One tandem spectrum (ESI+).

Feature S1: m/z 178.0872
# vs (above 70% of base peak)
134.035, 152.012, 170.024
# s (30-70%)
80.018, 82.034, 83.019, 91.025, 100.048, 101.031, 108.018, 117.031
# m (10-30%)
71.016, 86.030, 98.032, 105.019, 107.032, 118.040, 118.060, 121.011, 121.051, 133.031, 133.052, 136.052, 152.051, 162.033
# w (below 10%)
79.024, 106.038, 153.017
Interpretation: No annotation. Retention time: 0.4 min.

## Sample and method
Organism or sample type: Ramaria leptoformosa
Acquired on: impact HD
Study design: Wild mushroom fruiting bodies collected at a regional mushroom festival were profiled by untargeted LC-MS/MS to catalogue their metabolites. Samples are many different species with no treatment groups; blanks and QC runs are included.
Material: mushroom fruiting body tissue
Setting: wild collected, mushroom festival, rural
Extract: methanol
Data set: Mount Pisgah Mushrooms 2019 Samples
